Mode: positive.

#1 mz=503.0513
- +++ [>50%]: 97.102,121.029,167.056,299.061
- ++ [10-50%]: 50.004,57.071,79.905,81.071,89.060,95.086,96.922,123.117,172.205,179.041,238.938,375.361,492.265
Reads as siloxane background ion. Estimated probability 0.95. Eluted at 1861 s.

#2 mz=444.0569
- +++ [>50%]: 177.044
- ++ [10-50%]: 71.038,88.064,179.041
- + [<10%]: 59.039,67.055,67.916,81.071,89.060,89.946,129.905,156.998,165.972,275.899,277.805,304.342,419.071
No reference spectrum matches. No confident formula. Fragments with one fitting formula: 89.060 C4H9O2+, 81.071 C6H9+, 67.055 C5H7+. Eluted at 1880 s.

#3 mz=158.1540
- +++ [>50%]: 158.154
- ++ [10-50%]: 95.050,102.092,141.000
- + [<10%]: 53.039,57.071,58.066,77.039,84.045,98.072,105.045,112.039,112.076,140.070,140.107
Likely formula C9H19NO ([M+H]+, ion C9H20NO+). Eluted at 1901 s.

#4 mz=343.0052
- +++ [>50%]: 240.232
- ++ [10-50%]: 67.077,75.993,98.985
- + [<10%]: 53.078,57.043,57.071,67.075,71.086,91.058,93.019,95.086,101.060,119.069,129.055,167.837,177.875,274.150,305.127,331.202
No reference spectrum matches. No confident formula. Fragments with one fitting formula: 129.055 C6H9O3+, 101.060 C5H9O2+, 57.071 C4H9+. Eluted at 1924 s.

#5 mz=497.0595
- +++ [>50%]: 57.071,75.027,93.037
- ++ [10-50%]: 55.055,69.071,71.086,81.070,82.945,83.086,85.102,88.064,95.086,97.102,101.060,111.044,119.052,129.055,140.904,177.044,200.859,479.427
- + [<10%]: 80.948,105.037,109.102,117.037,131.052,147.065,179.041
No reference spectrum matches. No confident formula. Fragments with one fitting formula: 111.044 C6H7O2+, 109.102 C8H13+, 101.060 C5H9O2+, 97.102 C7H13+, 95.086 C7H11+, 85.102 C6H13+, 83.086 C6H11+, 81.070 C6H9+, 71.086 C5H11+, 69.071 C5H9+, 57.071 C4H9+, 55.055 C4H7+. Eluted at 1956 s.

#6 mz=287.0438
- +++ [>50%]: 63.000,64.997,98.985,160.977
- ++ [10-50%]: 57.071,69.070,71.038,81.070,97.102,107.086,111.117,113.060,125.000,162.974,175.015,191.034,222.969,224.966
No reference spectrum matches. No confident formula. Fragments with one fitting formula: 113.060 C6H9O2+, 107.086 C8H11+, 81.070 C6H9+, 69.070 C5H9+, 57.071 C4H9+. Eluted at 1956 s.

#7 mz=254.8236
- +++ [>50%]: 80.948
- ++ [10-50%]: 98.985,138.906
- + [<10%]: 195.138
Likely salt cluster ion: Cl4Na5+. Estimated probability 0.96. Eluted at 1967 s.

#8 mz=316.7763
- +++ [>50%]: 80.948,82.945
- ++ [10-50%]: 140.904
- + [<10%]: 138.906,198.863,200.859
Reads as inorganic or metal-containing ion. Estimated probability 0.80. Eluted at 1977 s.

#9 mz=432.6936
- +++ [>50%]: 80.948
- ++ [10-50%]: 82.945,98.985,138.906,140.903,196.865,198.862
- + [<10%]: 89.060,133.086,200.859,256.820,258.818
Reads as inorganic or metal-containing ion. Estimated probability 0.80. Eluted at 1993 s.

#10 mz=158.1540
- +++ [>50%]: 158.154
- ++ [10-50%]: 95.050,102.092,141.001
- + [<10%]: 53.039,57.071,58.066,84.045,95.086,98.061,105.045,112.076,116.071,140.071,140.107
Likely formula C9H19NO ([M+H]+, ion C9H20NO+). Eluted at 1997 s.

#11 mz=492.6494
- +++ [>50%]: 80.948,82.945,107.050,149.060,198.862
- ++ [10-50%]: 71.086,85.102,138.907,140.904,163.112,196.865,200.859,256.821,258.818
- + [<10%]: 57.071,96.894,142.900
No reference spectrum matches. No confident formula. Fragments with one fitting formula: 107.050 C7H7O+, 85.102 C6H13+, 71.086 C5H11+, 57.071 C4H9+. Eluted at 2033 s.

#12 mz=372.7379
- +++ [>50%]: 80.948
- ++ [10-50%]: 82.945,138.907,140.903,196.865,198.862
Reads as inorganic or metal-containing ion. Estimated probability 0.80. Eluted at 2039 s.

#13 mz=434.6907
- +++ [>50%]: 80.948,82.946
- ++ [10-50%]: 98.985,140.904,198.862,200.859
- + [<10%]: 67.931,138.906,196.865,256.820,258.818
Reads as inorganic or metal-containing ion. Estimated probability 0.80. Eluted at 2043 s.

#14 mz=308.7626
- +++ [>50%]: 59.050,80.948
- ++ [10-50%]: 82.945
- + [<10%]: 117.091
Reads as inorganic or metal-containing ion. Estimated probability 0.80. Eluted at 2059 s.

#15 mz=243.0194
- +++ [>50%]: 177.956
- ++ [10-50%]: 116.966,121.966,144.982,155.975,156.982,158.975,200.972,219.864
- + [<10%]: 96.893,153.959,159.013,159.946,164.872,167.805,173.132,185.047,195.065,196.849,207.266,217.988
Reads as inorganic or metal-containing ion. Estimated probability 0.80. Eluted at 2065 s.

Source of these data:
Organism listed for the study: Bathymodiolus antarcticus|1684310
Acquired on: Q Exactive
Study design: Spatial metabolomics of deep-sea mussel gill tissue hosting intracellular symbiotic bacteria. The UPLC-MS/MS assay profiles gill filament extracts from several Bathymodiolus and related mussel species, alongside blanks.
Preparation in this study: Gill filament tissue extracts analysed by UPLC-MS/MS on a Q Exactive.
Material: gill filament
Data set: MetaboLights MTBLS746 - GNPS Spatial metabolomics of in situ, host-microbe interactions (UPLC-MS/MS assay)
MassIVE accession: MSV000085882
